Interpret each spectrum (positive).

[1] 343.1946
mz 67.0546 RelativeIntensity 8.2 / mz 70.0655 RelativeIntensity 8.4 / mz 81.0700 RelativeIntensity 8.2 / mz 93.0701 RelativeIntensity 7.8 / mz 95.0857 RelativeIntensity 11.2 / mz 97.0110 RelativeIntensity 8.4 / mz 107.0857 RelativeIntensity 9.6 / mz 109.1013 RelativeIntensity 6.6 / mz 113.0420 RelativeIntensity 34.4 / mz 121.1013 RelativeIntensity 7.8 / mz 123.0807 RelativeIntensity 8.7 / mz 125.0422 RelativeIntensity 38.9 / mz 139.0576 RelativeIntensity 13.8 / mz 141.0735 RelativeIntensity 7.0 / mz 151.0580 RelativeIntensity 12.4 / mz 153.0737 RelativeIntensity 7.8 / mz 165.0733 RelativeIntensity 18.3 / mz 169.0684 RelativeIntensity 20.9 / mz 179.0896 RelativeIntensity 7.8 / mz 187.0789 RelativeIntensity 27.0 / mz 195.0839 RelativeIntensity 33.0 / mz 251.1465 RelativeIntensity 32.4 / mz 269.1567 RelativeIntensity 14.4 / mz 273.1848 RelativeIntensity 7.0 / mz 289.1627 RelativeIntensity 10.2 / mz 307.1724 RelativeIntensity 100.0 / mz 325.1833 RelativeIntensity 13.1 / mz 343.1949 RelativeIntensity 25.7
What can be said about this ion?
Tentative composition C18H31O4S+. Retention time: 8.2 min.
Assigned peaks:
- 67.0546 = C5H7+
- 81.0700 = C6H9+
- 93.0701 = C7H9+
- 95.0857 = C7H11+
- 97.0110 = C5H5S+
- 107.0857 = C8H11+
- 109.1013 = C8H13+
- 113.0420 = C6H9S+
- 121.1013 = C9H13+
- 123.0807 = C8H11O+
- 125.0422 = C7H9S+
- 139.0576 = C8H11S+
- 141.0735 = C8H13S+
- 151.0580 = C9H11S+
- 153.0737 = C9H13S+
- 165.0733 = C10H13S+
- 169.0684 = C9H13OS+
- 179.0896 = C11H15S+
- 187.0789 = C9H15O2S+
- 195.0839 = C11H15OS+
- 251.1465 = C15H23OS+
- 269.1567 = C15H25O2S+
- 273.1848 = C18H25O2+
- 289.1627 = C18H25OS+
- 307.1724 = C18H27O2S+
- 325.1833 = C18H29O3S+
- 343.1949 = C18H31O4S+ precursor

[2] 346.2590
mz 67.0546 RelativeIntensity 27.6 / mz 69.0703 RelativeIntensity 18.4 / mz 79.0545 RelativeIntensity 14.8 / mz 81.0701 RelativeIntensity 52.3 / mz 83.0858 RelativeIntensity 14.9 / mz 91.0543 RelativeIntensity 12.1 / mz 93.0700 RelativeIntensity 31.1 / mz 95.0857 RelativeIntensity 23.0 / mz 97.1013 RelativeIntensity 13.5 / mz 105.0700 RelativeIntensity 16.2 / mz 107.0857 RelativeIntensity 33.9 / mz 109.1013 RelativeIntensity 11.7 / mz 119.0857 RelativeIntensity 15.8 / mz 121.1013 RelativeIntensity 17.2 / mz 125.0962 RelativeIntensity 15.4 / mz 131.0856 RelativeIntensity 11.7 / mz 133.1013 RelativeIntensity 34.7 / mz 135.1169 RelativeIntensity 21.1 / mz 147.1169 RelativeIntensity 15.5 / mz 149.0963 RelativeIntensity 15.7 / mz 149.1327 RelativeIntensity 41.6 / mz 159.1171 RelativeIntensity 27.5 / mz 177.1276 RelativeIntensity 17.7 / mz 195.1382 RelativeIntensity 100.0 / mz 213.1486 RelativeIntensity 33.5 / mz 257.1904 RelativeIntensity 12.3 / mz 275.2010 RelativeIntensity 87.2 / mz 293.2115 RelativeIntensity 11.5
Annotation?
Ion C18H36NO5+, likely [M+NH4]+ of C18H32O5; structure open. Likely class: Fatty Acyls. Retention time: 8.6 min.
Assigned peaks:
- 67.0546 = C5H7+
- 69.0703 = C5H9+
- 79.0545 = C6H7+
- 81.0701 = C6H9+
- 83.0858 = C6H11+
- 91.0543 = C7H7+
- 93.0700 = C7H9+
- 95.0857 = C7H11+
- 97.1013 = C7H13+
- 105.0700 = C8H9+
- 107.0857 = C8H11+
- 109.1013 = C8H13+
- 119.0857 = C9H11+
- 121.1013 = C9H13+
- 125.0962 = C8H13O+
- 131.0856 = C10H11+
- 133.1013 = C10H13+
- 135.1169 = C10H15+
- 147.1169 = C11H15+
- 149.0963 = C10H13O+
- 149.1327 = C11H17+
- 159.1171 = C12H15+
- 177.1276 = C12H17O+
- 213.1486 = C12H21O3+
- 257.1904 = C18H25O+
- 275.2010 = C18H27O2+
- 293.2115 = C18H29O3+

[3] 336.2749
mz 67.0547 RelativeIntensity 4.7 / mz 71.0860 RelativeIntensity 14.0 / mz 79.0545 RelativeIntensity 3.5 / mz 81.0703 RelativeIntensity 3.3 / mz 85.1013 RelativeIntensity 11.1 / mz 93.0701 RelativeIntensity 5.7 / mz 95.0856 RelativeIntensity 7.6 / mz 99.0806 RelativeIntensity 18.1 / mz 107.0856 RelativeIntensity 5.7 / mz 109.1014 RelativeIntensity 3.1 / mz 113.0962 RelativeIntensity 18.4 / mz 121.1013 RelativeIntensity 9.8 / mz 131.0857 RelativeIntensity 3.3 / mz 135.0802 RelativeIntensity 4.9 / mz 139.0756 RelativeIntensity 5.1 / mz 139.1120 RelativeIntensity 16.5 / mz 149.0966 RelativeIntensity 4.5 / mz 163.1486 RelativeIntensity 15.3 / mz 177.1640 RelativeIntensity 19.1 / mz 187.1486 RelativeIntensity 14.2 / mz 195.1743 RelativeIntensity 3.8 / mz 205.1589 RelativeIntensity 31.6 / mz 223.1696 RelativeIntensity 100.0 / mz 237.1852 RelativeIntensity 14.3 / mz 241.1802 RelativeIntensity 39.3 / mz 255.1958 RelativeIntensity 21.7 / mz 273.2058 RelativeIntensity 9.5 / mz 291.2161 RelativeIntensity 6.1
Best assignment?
Ion C17H38NO5+, likely [M+NH4]+ of C17H34O5; structure open. Retention time: 8.3 min.
Assigned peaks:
- 67.0547 = C5H7+
- 71.0860 = C5H11+
- 85.1013 = C6H13+
- 93.0701 = C7H9+
- 95.0856 = C7H11+
- 99.0806 = C6H11O+
- 107.0856 = C8H11+
- 113.0962 = C7H13O+
- 121.1013 = C9H13+
- 135.0802 = C9H11O+
- 139.0756 = C8H11O2+
- 139.1120 = C9H15O+
- 149.0966 = C10H13O+
- 163.1486 = C12H19+
- 177.1640 = C13H21+
- 205.1589 = C14H21O+
- 223.1696 = C14H23O2+
- 237.1852 = C15H25O2+
- 241.1802 = C14H25O3+
- 255.1958 = C15H27O3+
- 273.2058 = C15H29O4+
- 291.2161 = C15H31O5+

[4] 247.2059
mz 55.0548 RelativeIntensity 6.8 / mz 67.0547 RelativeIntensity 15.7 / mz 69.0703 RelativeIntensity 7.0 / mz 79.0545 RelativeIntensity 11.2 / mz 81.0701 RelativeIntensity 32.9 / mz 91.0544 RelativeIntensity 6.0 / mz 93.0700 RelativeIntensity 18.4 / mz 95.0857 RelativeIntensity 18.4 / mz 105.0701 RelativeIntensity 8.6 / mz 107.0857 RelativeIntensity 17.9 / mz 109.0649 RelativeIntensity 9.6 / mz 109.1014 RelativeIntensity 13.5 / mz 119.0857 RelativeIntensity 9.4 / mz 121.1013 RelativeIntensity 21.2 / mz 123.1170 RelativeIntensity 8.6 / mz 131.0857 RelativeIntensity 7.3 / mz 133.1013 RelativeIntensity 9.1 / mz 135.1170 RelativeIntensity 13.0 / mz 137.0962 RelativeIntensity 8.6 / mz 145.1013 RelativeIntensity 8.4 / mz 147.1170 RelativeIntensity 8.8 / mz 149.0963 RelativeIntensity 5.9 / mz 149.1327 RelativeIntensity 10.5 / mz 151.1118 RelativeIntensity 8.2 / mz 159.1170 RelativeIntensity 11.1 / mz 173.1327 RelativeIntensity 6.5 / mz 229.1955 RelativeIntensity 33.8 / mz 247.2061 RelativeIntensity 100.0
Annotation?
A weak lead: FA 17:3, C17H28O2, [M+H-H2O]+. Retention time: 8.6 min.
Assigned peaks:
- 55.0548 = C4H7+
- 67.0547 = C5H7+
- 69.0703 = C5H9+
- 79.0545 = C6H7+
- 81.0701 = C6H9+
- 91.0544 = C7H7+
- 93.0700 = C7H9+
- 95.0857 = C7H11+
- 105.0701 = C8H9+
- 107.0857 = C8H11+
- 109.0649 = C7H9O+
- 109.1014 = C8H13+
- 119.0857 = C9H11+
- 121.1013 = C9H13+
- 123.1170 = C9H15+
- 131.0857 = C10H11+
- 133.1013 = C10H13+
- 135.1170 = C10H15+
- 137.0962 = C9H13O+
- 145.1013 = C11H13+
- 147.1170 = C11H15+
- 149.0963 = C10H13O+
- 149.1327 = C11H17+
- 151.1118 = C10H15O+
- 159.1170 = C12H15+
- 173.1327 = C13H17+
- 229.1955 = C17H25+
- 247.2061 = C17H27O+ precursor

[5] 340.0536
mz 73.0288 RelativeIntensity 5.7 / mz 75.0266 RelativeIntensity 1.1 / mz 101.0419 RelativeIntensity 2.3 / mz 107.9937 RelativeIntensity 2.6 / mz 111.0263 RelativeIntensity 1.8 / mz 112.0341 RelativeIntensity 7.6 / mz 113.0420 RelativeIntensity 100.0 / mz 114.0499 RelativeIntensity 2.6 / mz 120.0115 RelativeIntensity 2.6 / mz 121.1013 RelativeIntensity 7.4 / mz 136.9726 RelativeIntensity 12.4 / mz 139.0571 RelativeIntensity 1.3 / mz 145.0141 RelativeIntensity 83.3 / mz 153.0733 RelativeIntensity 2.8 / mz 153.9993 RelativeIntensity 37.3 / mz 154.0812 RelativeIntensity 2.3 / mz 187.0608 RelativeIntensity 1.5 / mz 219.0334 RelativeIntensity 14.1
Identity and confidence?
Fragments with one fitting formula: 121.1013 C9H13+, 73.0288 C3H5O2+. Retention time: 8.3 min.

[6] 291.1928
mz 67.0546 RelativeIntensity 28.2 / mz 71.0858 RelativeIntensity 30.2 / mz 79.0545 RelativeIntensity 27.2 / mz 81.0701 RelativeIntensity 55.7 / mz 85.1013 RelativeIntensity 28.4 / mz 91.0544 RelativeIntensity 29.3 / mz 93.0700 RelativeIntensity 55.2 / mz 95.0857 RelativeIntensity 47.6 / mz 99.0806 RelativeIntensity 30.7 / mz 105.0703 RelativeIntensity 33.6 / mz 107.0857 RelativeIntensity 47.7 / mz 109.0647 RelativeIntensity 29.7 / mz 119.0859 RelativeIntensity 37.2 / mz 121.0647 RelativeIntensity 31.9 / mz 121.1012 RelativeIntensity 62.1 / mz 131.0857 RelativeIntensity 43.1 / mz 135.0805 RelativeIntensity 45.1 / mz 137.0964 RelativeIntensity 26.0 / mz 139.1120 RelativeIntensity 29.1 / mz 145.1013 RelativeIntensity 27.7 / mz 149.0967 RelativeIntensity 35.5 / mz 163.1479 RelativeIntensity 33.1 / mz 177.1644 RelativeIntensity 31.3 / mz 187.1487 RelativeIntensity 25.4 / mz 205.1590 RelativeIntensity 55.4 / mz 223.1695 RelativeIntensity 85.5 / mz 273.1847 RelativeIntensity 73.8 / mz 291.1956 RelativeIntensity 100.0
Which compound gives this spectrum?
Tentative composition C18H27O3+. Retention time: 8.4 min.
Assigned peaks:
- 67.0546 = C5H7+
- 71.0858 = C5H11+
- 79.0545 = C6H7+
- 81.0701 = C6H9+
- 85.1013 = C6H13+
- 91.0544 = C7H7+
- 93.0700 = C7H9+
- 95.0857 = C7H11+
- 99.0806 = C6H11O+
- 105.0703 = C8H9+
- 107.0857 = C8H11+
- 109.0647 = C7H9O+
- 119.0859 = C9H11+
- 121.0647 = C8H9O+
- 121.1012 = C9H13+
- 131.0857 = C10H11+
- 135.0805 = C9H11O+
- 137.0964 = C9H13O+
- 139.1120 = C9H15O+
- 145.1013 = C11H13+
- 149.0967 = C10H13O+
- 163.1479 = C12H19+
- 177.1644 = C13H21+
- 187.1487 = C14H19+
- 205.1590 = C14H21O+
- 223.1695 = C14H23O2+
- 273.1847 = C18H25O2+
- 291.1956 = C18H27O3+ precursor

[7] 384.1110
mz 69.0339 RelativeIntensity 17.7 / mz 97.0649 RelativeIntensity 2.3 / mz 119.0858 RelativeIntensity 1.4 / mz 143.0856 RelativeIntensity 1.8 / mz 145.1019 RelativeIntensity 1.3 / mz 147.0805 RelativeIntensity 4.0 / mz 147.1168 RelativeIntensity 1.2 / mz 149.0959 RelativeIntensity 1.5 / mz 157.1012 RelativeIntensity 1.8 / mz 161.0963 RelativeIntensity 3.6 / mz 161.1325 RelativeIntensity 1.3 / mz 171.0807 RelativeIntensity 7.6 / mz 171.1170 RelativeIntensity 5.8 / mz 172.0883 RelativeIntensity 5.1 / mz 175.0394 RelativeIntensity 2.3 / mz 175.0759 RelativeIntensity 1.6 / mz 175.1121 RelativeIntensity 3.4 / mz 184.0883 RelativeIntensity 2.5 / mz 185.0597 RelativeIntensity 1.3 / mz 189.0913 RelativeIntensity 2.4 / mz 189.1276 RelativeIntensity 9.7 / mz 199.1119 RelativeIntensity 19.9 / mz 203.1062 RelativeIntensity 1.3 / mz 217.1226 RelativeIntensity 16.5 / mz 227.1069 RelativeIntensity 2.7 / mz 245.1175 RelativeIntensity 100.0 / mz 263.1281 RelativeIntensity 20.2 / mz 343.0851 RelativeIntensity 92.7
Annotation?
Tentative composition C17H22NO7S+. This ion alone may not settle the call. Retention time: 8.5 min.
Assigned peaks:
- 69.0339 = C4H5O+
- 171.0807 = C12H11O+
- 171.1170 = C13H15+
- 189.1276 = C13H17O+
- 199.1119 = C14H15O+
- 217.1226 = C14H17O2+
- 245.1175 = C15H17O3+
- 263.1281 = C15H19O4+
- 343.0851 = C15H19O7S+

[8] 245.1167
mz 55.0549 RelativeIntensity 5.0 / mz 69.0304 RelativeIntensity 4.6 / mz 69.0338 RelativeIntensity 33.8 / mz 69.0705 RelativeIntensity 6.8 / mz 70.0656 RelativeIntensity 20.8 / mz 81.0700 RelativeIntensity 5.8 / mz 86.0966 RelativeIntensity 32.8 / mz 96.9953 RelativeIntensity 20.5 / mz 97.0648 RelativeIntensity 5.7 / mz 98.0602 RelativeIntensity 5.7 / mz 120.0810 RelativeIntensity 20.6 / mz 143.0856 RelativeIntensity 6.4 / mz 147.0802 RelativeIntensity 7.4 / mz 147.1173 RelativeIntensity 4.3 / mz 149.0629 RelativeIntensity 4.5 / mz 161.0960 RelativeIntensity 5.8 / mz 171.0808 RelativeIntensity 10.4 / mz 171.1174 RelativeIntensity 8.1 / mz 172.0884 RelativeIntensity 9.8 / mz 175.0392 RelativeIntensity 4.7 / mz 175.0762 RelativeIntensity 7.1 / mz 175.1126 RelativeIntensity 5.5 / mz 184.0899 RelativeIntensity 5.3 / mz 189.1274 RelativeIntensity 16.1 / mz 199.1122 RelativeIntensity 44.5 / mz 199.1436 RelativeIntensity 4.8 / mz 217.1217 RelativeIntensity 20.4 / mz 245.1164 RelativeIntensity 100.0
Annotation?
Precursor loses CO to 217.1217, CH2O2 to 199.1122, C2H2O3 to 171.1174. Fragments with one fitting formula: 171.1174 C13H15+, 147.1173 C11H15+, 147.0802 C10H11O+, 143.0856 C11H11+, 120.0810 C8H10N+, 98.0602 C5H8NO+, 97.0648 C6H9O+, 86.0966 C5H12N+, 81.0700 C6H9+, 70.0656 C4H8N+, 69.0705 C5H9+, 69.0338 C4H5O+. Possible markers: 120.0810 (phenylalanine immonium), 86.0966 (leucine or isoleucine immonium), 70.0656 (proline immonium). Retention time: 8.5 min.

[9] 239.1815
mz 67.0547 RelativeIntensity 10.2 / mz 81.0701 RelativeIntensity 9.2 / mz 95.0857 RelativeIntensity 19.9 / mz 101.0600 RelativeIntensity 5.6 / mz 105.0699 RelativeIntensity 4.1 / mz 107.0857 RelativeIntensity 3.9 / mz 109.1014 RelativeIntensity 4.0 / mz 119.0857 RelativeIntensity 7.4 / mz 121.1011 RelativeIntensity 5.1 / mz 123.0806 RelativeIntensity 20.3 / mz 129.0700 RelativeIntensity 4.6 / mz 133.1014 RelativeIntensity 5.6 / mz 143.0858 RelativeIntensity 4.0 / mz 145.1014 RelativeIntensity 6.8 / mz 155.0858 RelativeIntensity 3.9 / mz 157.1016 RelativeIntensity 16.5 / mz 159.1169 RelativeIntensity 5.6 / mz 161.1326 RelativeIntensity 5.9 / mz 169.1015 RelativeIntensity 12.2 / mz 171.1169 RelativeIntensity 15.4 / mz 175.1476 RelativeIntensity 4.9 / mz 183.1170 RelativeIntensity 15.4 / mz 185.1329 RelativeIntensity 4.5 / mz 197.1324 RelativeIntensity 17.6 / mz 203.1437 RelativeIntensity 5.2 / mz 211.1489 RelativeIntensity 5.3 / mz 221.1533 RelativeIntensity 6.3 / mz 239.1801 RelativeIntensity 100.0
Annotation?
Tentative composition C18H23+. Retention time: 8.7 min.
Assigned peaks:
- 67.0547 = C5H7+
- 81.0701 = C6H9+
- 95.0857 = C7H11+
- 105.0699 = C8H9+
- 107.0857 = C8H11+
- 109.1014 = C8H13+
- 119.0857 = C9H11+
- 121.1011 = C9H13+
- 129.0700 = C10H9+
- 133.1014 = C10H13+
- 143.0858 = C11H11+
- 145.1014 = C11H13+
- 155.0858 = C12H11+
- 157.1016 = C12H13+
- 159.1169 = C12H15+
- 161.1326 = C12H17+
- 169.1015 = C13H13+
- 171.1169 = C13H15+
- 175.1476 = C13H19+
- 183.1170 = C14H15+
- 185.1329 = C14H17+
- 197.1324 = C15H17+
- 211.1489 = C16H19+
- 239.1801 = C18H23+ precursor

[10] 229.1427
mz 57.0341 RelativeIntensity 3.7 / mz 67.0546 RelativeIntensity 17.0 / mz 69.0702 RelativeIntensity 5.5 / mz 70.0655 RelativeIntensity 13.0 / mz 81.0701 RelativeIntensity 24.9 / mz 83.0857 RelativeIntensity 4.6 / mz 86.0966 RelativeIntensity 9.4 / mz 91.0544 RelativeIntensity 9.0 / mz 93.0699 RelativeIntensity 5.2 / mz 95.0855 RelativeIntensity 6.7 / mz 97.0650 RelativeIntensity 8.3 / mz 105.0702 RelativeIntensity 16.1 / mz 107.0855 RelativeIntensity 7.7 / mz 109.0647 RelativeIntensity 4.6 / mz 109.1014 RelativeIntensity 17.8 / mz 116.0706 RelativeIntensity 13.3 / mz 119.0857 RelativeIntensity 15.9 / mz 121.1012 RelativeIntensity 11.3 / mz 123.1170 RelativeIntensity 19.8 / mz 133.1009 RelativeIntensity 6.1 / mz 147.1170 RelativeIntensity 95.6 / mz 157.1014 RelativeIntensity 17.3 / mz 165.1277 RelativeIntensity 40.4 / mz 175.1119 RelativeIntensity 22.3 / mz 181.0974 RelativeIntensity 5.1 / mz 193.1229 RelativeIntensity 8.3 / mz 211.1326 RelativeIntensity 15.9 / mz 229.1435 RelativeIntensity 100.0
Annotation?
Precursor loses H2O to 211.1326, 3 H2O to 175.1119, CH2O2 + H2O to 165.1277. Fragments with one fitting formula: 165.1277 C11H17O+, 123.1170 C9H15+, 121.1012 C9H13+, 109.1014 C8H13+, 107.0855 C8H11+, 97.0650 C6H9O+, 95.0855 C7H11+, 93.0699 C7H9+, 86.0966 C5H12N+, 81.0701 C6H9+, 70.0655 C4H8N+, 69.0702 C5H9+, 67.0546 C5H7+. Retention time: 8.5 min.

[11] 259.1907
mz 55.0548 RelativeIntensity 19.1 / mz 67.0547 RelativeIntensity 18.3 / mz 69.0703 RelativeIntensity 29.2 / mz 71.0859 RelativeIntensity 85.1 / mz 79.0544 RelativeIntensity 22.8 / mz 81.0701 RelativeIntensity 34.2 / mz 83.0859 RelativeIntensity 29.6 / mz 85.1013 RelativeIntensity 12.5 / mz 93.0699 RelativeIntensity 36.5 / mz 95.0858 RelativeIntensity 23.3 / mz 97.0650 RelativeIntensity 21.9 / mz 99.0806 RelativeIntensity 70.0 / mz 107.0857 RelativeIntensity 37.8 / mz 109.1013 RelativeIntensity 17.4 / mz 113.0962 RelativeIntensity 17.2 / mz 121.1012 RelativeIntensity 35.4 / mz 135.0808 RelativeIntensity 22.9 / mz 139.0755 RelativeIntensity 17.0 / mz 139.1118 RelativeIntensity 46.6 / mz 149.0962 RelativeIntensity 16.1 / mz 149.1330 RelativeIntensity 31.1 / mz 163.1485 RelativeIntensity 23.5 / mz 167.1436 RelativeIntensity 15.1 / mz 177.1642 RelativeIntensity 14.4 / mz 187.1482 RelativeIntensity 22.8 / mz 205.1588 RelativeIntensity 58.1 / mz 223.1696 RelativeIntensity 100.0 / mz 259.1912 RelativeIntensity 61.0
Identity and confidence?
A weak lead: FA 14:1;O2, C14H26O4, [M+H]+. Retention time: 8.2 min.
Assigned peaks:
- 55.0548 = C4H7+
- 67.0547 = C5H7+
- 69.0703 = C5H9+
- 71.0859 = C5H11+
- 79.0544 = C6H7+
- 81.0701 = C6H9+
- 83.0859 = C6H11+
- 85.1013 = C6H13+
- 93.0699 = C7H9+
- 95.0858 = C7H11+
- 97.0650 = C6H9O+
- 99.0806 = C6H11O+
- 107.0857 = C8H11+
- 109.1013 = C8H13+
- 113.0962 = C7H13O+
- 121.1012 = C9H13+
- 135.0808 = C9H11O+
- 139.0755 = C8H11O2+
- 139.1118 = C9H15O+
- 149.1330 = C11H17+
- 163.1485 = C12H19+
- 167.1436 = C11H19O+
- 177.1642 = C13H21+
- 187.1482 = C14H19+
- 205.1588 = C14H21O+
- 223.1696 = C14H23O2+
- 259.1912 = C14H27O4+ precursor

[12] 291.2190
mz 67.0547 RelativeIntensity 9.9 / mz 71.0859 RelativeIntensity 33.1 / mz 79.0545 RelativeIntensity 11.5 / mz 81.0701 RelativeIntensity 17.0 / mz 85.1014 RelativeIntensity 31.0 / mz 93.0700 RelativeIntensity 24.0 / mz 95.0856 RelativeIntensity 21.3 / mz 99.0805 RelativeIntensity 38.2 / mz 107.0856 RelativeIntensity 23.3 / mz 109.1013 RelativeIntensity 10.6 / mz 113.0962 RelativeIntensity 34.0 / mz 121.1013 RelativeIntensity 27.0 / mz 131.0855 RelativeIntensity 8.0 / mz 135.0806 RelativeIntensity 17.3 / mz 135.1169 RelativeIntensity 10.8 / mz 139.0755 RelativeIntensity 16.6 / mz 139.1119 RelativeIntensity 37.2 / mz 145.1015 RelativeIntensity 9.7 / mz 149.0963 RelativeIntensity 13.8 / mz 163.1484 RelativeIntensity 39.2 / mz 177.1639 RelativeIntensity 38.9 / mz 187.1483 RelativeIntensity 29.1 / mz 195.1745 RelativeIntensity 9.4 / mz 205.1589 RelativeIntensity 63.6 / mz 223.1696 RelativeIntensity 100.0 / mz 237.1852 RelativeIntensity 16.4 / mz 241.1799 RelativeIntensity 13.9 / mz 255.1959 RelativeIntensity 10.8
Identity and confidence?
Fragments with one fitting formula: 113.0962 C7H13O+, 99.0805 C6H11O+, 85.1014 C6H13+, 81.0701 C6H9+, 79.0545 C6H7+, 71.0859 C5H11+, 67.0547 C5H7+. Retention time: 8.3 min.

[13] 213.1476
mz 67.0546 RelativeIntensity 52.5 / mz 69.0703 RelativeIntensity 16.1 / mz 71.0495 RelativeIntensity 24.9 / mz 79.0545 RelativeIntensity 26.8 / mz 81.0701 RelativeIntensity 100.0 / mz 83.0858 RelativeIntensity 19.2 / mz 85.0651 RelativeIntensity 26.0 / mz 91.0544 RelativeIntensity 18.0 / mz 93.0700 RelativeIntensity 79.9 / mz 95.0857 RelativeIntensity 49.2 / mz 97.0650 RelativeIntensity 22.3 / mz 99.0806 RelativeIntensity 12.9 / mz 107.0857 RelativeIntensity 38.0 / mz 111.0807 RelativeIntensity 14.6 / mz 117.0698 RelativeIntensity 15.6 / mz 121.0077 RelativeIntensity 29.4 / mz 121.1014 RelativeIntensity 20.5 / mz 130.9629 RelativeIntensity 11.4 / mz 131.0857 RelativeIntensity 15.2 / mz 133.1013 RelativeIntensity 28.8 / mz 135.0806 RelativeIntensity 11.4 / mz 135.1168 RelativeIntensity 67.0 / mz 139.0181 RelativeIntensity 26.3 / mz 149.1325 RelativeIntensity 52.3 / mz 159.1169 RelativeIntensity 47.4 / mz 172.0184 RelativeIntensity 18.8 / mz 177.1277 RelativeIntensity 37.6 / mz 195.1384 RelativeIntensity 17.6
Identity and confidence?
Precursor loses 3 H2O to 159.1169, CH2O2 + H2O to 149.1325. Fragments with one fitting formula: 149.1325 C11H17+, 135.1168 C10H15+, 121.1014 C9H13+, 111.0807 C7H11O+, 107.0857 C8H11+, 99.0806 C6H11O+, 97.0650 C6H9O+, 95.0857 C7H11+, 93.0700 C7H9+, 85.0651 C5H9O+, 83.0858 C6H11+, 81.0701 C6H9+, 79.0545 C6H7+, 71.0495 C4H7O+, 69.0703 C5H9+, 67.0546 C5H7+. Retention time: 8.0 min.

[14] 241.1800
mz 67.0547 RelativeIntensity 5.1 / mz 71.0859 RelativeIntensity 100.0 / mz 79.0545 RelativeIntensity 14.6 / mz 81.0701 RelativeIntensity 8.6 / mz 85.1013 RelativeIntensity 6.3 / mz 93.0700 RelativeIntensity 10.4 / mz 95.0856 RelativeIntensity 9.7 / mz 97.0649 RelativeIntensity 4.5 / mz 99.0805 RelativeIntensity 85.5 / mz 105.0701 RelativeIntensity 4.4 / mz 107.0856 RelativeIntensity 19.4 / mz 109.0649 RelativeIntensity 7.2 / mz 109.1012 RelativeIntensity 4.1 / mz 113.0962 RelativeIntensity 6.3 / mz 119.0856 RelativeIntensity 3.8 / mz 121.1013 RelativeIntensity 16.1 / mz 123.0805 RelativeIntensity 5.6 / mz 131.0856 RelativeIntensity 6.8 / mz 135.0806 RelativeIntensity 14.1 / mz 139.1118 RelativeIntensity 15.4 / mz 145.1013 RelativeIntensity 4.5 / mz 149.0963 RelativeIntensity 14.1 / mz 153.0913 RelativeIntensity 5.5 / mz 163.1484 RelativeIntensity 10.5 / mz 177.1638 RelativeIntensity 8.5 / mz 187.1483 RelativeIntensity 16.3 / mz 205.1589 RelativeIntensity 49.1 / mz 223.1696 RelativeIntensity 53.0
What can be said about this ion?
A weak lead: FA 14:2;O, C14H24O3, [M+H]+. Retention time: 8.2 min.
Assigned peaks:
- 67.0547 = C5H7+
- 71.0859 = C5H11+
- 79.0545 = C6H7+
- 81.0701 = C6H9+
- 85.1013 = C6H13+
- 93.0700 = C7H9+
- 95.0856 = C7H11+
- 97.0649 = C6H9O+
- 99.0805 = C6H11O+
- 105.0701 = C8H9+
- 107.0856 = C8H11+
- 109.0649 = C7H9O+
- 109.1012 = C8H13+
- 113.0962 = C7H13O+
- 121.1013 = C9H13+
- 123.0805 = C8H11O+
- 131.0856 = C10H11+
- 139.1118 = C9H15O+
- 145.1013 = C11H13+
- 153.0913 = C9H13O2+
- 163.1484 = C12H19+
- 177.1638 = C13H21+
- 187.1483 = C14H19+
- 205.1589 = C14H21O+
- 223.1696 = C14H23O2+

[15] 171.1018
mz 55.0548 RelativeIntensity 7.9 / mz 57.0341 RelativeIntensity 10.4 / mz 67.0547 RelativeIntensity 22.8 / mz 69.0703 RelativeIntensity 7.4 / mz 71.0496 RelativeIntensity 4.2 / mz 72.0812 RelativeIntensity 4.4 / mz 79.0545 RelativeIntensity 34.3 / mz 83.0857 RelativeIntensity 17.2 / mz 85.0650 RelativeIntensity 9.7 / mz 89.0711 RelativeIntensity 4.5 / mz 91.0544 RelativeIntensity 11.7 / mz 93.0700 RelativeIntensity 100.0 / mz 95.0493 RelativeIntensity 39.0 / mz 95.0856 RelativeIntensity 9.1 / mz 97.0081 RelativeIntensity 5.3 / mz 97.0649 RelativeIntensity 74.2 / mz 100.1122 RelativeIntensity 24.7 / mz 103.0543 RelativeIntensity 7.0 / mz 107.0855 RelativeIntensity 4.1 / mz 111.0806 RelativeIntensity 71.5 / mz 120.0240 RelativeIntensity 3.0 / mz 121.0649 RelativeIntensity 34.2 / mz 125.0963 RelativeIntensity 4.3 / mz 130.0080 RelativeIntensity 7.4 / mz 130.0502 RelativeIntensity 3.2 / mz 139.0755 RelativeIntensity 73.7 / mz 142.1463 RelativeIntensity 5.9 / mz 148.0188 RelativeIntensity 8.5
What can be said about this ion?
Ion C9H15O3+, likely [M+H]+ of C9H14O3; structure open. Retention time: 8.0 min.
Assigned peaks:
- 55.0548 = C4H7+
- 57.0341 = C3H5O+
- 67.0547 = C5H7+
- 69.0703 = C5H9+
- 71.0496 = C4H7O+
- 79.0545 = C6H7+
- 83.0857 = C6H11+
- 85.0650 = C5H9O+
- 91.0544 = C7H7+
- 93.0700 = C7H9+
- 95.0493 = C6H7O+
- 95.0856 = C7H11+
- 97.0649 = C6H9O+
- 103.0543 = C8H7+
- 107.0855 = C8H11+
- 111.0806 = C7H11O+
- 121.0649 = C8H9O+
- 125.0963 = C8H13O+
- 139.0755 = C8H11O2+

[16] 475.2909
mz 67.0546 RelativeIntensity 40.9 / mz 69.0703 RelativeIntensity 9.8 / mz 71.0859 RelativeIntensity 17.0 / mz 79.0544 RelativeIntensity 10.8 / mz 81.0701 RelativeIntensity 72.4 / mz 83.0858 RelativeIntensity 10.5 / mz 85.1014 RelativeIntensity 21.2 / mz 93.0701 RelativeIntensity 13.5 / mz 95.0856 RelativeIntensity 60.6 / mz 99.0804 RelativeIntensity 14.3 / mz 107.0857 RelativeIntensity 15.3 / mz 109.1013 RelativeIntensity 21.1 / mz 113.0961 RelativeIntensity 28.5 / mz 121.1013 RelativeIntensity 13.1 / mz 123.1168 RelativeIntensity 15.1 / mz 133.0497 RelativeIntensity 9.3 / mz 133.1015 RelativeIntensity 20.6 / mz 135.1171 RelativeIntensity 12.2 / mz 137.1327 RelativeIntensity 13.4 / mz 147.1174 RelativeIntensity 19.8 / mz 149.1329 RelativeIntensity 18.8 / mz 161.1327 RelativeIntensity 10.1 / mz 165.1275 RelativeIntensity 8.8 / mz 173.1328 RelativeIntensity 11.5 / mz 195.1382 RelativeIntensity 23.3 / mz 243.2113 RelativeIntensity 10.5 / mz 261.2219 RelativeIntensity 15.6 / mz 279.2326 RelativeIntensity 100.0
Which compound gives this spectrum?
Tentative formulas, best first: C24H43O9+, score 0.87. If right, neutral C24H42O9, [M+H]+. Under C24H43O9+: main product ions: 279.2326 C18H31O2+, 261.2219 C18H29O+, 243.2113 C18H27+, 195.1382 C12H19O2+, 173.1328 C13H17+, 165.1275 C11H17O+, 161.1327 C12H17+, 149.1329 C11H17+, 147.1174 C11H15+, 137.1327 C10H17+, 135.1171 C10H15+, 133.1015 C10H13+, 133.0497 C5H9O4+, 123.1168 C9H15+, 121.1013 C9H13+, 113.0961 C7H13O+, 109.1013 C8H13+, 107.0857 C8H11+, 99.0804 C6H11O+, 95.0856 C7H11+, 93.0701 C7H9+, 85.1014 C6H13+, 83.0858 C6H11+, 81.0701 C6H9+, 79.0544 C6H7+, 71.0859 C5H11+, 69.0703 C5H9+, 67.0546 C5H7+. Retention time: 8.1 min.

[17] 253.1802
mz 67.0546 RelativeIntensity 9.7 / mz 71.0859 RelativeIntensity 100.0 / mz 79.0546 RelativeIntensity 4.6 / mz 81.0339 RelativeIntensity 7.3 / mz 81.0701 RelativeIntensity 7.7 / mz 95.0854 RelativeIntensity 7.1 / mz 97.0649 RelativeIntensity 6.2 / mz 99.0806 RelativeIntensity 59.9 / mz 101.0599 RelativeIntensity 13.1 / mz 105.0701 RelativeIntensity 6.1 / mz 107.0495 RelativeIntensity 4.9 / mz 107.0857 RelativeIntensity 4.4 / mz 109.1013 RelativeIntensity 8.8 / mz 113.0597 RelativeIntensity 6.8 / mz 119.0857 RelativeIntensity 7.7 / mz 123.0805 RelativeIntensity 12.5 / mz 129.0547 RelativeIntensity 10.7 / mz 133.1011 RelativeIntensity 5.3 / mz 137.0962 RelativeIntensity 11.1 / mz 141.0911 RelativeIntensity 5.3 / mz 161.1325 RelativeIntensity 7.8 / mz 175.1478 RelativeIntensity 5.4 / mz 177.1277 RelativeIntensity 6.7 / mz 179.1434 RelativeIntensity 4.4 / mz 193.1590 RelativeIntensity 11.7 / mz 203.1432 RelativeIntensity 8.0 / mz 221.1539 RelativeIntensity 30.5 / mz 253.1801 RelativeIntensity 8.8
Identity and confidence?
A weak lead: FA 14:3;O methyl ester, C15H24O3, [M+H]+. Retention time: 8.0 min.
Assigned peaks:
- 67.0546 = C5H7+
- 71.0859 = C5H11+
- 79.0546 = C6H7+
- 81.0339 = C5H5O+
- 81.0701 = C6H9+
- 95.0854 = C7H11+
- 97.0649 = C6H9O+
- 99.0806 = C6H11O+
- 101.0599 = C5H9O2+
- 105.0701 = C8H9+
- 107.0495 = C7H7O+
- 107.0857 = C8H11+
- 109.1013 = C8H13+
- 113.0597 = C6H9O2+
- 119.0857 = C9H11+
- 123.0805 = C8H11O+
- 129.0547 = C6H9O3+
- 133.1011 = C10H13+
- 137.0962 = C9H13O+
- 141.0911 = C8H13O2+
- 161.1325 = C12H17+
- 175.1478 = C13H19+
- 177.1277 = C12H17O+
- 179.1434 = C12H19O+
- 193.1590 = C13H21O+
- 203.1432 = C14H19O+
- 221.1539 = C14H21O2+
- 253.1801 = C15H25O3+ precursor

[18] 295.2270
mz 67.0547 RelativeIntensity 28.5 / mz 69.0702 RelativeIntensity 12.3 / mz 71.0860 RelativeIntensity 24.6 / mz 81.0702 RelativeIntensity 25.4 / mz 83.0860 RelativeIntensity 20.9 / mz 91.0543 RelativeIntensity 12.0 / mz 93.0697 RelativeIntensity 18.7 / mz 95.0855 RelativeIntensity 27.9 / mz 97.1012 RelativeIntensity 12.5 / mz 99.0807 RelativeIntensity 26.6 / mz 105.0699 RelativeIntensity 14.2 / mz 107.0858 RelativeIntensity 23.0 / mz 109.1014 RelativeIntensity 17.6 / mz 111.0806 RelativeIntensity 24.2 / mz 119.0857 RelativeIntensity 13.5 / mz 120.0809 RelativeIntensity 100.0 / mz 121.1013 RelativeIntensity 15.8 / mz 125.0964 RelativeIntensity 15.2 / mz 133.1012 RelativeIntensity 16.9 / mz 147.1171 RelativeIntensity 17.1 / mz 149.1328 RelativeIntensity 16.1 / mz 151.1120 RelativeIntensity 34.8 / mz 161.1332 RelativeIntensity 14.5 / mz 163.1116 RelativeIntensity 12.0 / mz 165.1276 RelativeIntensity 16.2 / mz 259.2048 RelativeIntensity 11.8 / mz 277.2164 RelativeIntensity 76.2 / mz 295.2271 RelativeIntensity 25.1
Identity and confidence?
Precursor loses H2O to 277.2164, 2 H2O to 259.2048. Fragments with one fitting formula: 165.1276 C11H17O+, 163.1116 C11H15O+, 151.1120 C10H15O+, 149.1328 C11H17+, 147.1171 C11H15+, 133.1012 C10H13+, 125.0964 C8H13O+, 121.1013 C9H13+, 119.0857 C9H11+, 111.0806 C7H11O+, 109.1014 C8H13+, 107.0858 C8H11+, 105.0699 C8H9+, 99.0807 C6H11O+, 97.1012 C7H13+, 95.0855 C7H11+, 93.0697 C7H9+, 91.0543 C7H7+, 83.0860 C6H11+, 81.0702 C6H9+, 71.0860 C5H11+, 69.0702 C5H9+, 67.0547 C5H7+. Retention time: 8.0 min.

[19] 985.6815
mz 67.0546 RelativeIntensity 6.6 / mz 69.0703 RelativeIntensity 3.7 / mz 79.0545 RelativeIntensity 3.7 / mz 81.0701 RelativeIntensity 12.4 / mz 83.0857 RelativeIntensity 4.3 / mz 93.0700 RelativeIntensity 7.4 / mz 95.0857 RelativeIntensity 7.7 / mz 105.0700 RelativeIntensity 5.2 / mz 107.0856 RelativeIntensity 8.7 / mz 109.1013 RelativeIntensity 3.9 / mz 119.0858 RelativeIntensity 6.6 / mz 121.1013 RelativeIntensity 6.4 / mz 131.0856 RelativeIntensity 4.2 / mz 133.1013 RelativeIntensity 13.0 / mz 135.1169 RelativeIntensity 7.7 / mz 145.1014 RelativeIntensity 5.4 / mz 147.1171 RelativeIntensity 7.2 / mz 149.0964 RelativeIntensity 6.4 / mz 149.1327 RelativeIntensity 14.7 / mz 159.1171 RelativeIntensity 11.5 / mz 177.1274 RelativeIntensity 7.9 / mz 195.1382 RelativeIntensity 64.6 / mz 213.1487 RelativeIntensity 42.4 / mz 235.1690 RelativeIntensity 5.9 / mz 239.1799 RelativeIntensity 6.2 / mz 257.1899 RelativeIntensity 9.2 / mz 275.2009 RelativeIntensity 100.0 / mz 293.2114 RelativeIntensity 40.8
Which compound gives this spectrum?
Fragments with one fitting formula: 159.1171 C12H15+, 149.1327 C11H17+, 149.0964 C10H13O+, 147.1171 C11H15+, 145.1014 C11H13+, 135.1169 C10H15+, 133.1013 C10H13+, 121.1013 C9H13+, 119.0858 C9H11+, 107.0856 C8H11+, 105.0700 C8H9+, 95.0857 C7H11+, 93.0700 C7H9+, 81.0701 C6H9+, 67.0546 C5H7+. Retention time: 8.6 min.

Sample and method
Organism: Bacteroides thetaiotaomicron
Mass spectrometer: Q Exactive
Preparation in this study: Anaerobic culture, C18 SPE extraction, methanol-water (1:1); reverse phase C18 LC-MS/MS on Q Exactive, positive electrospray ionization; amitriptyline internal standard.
Medium: PSB
Treatment: Lettuce extract
Extract: C18 SPE, methanol-water (1:1)
Time: 72 h
Strain: VPI-5482
Method: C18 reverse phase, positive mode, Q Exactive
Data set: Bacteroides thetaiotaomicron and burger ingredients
